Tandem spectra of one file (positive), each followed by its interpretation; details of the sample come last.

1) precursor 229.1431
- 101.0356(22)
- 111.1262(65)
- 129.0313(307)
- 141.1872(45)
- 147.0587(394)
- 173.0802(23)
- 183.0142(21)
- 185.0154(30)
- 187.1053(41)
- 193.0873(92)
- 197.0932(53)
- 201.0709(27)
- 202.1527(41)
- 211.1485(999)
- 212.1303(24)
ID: The ion is C12H21O4+. A better scan would help confirm this. Much of the strong signal is not assigned to this ion. Eluted at 614 s.

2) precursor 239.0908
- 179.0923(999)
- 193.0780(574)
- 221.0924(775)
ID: Best ion formula, uncertain: C12H15O5+. A better scan would help confirm this. Much of the strong signal is not assigned to this ion. Eluted at 615 s.

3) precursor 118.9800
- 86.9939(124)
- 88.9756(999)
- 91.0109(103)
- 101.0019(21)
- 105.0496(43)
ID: Reads as inorganic or metal-containing ion. Eluted at 615 s.

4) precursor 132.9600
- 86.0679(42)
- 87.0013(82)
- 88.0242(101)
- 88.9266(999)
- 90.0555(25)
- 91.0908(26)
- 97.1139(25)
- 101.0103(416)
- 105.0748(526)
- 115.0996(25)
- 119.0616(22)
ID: Reads as inorganic or metal-containing ion. A better scan would help confirm this. Eluted at 615 s.

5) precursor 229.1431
- 111.0845(63)
- 129.0558(363) = C6H9O3+
- 141.1453(50)
- 147.0389(367)
- 185.0222(23)
- 187.1940(53)
- 193.1664(109)
- 197.0754(58)
- 201.1632(31)
- 202.1740(31)
- 211.1334(999) = C12H19O3+ loss of H2O
- 212.2654(28)
ID: C12H21O4+; most likely C12H20O4 as [M+H]+. No structure assigned. A better scan would help confirm this. Eluted at 615 s.

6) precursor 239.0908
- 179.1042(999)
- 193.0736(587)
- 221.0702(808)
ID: Best ion formula, uncertain: C12H15O5+. A better scan would help confirm this. Much of the strong signal is not assigned to this ion. Eluted at 616 s.

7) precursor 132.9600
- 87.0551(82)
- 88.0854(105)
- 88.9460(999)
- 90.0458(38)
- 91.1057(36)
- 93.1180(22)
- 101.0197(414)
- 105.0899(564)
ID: Reads as inorganic or metal-containing ion. A better scan would help confirm this. Eluted at 616 s.

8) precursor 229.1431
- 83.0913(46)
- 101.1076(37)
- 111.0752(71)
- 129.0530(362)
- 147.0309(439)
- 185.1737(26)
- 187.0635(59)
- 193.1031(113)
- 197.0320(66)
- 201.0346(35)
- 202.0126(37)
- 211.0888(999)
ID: Best ion formula, uncertain: C12H21O4+. A better scan would help confirm this. Much of the strong signal is not assigned to this ion. Eluted at 616 s.

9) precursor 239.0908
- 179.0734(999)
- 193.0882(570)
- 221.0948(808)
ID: Best ion formula, uncertain: C12H15O5+. A better scan would help confirm this. Much of the strong signal is not assigned to this ion. Eluted at 617 s.

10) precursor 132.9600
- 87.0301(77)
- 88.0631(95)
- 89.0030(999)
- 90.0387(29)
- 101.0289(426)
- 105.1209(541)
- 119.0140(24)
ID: Reads as inorganic or metal-containing ion. A better scan would help confirm this. Eluted at 617 s.

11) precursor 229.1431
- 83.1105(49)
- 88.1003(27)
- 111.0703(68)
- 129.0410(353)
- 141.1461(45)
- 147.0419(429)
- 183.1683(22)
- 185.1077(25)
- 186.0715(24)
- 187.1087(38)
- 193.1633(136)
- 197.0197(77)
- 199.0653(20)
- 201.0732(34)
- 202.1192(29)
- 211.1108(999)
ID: Best ion formula, uncertain: C12H21O4+. A better scan would help confirm this. Much of the strong signal is not assigned to this ion. Eluted at 617 s.

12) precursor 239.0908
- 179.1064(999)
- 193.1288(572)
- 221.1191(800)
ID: Best ion formula, uncertain: C12H15O5+. A better scan would help confirm this. Much of the strong signal is not assigned to this ion. Eluted at 618 s.

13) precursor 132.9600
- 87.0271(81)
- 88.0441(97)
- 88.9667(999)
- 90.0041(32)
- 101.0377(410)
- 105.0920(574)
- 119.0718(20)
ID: Reads as inorganic or metal-containing ion. A better scan would help confirm this. Eluted at 618 s.

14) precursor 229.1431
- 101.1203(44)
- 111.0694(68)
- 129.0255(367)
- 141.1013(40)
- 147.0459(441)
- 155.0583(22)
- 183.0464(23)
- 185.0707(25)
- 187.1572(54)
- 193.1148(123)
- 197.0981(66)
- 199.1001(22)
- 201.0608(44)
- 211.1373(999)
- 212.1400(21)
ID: The ion is C12H21O4+. A better scan would help confirm this. Much of the strong signal is not assigned to this ion. Eluted at 618 s.

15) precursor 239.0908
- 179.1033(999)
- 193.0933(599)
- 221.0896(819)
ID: Best ion formula, uncertain: C12H15O5+. A better scan would help confirm this. Much of the strong signal is not assigned to this ion. Eluted at 619 s.

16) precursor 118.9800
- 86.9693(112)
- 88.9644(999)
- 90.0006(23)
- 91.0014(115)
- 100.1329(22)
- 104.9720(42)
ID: Reads as inorganic or metal-containing ion. A better scan would help confirm this. Eluted at 619 s.

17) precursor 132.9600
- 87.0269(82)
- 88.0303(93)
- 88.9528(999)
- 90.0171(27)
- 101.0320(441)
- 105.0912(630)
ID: Reads as inorganic or metal-containing ion. A better scan would help confirm this. Eluted at 619 s.

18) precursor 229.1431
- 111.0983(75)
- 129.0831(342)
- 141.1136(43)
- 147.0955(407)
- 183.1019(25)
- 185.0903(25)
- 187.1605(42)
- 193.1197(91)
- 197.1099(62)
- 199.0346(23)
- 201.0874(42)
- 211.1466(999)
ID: Best ion formula, uncertain: C12H21O4+. A better scan would help confirm this. Much of the strong signal is not assigned to this ion. Eluted at 619 s.

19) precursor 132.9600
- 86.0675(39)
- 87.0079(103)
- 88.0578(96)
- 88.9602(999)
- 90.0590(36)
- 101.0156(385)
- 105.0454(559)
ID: Reads as inorganic or metal-containing ion. A better scan would help confirm this. Eluted at 620 s.

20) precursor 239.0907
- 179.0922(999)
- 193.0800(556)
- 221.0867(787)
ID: Best ion formula, uncertain: C12H15O5+. A better scan would help confirm this. Much of the strong signal is not assigned to this ion. Eluted at 620 s.

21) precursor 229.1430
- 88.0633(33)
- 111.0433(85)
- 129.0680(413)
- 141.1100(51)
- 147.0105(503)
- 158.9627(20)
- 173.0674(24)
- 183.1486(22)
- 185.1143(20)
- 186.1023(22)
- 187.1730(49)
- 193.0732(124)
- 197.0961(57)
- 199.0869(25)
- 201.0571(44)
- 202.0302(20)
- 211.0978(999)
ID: Best ion formula, uncertain: C12H21O4+. A better scan would help confirm this. Much of the strong signal is not assigned to this ion. Eluted at 620 s.

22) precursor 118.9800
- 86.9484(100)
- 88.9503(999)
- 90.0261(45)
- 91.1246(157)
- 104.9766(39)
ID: Reads as inorganic or metal-containing ion. A better scan would help confirm this. Eluted at 621 s.

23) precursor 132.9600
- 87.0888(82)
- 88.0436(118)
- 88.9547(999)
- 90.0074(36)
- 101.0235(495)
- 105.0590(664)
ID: Reads as inorganic or metal-containing ion. A better scan would help confirm this. Eluted at 621 s.

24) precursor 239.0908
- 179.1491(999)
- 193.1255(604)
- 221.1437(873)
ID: Best ion formula, uncertain: C12H15O5+. A better scan would help confirm this. Much of the strong signal is not assigned to this ion. Eluted at 621 s.

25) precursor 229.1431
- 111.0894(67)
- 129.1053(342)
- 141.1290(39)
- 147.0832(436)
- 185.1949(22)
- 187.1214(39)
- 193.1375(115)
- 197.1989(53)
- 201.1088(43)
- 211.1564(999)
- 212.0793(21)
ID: Best ion formula, uncertain: C12H21O4+. A better scan would help confirm this. Much of the strong signal is not assigned to this ion. Eluted at 621 s.

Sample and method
Organism or sample type: Homo sapiens
Acquired on: LTQ Orbitrap Velos (Thermo Scientific)
Sample metadata: material: maternal plasma
Project: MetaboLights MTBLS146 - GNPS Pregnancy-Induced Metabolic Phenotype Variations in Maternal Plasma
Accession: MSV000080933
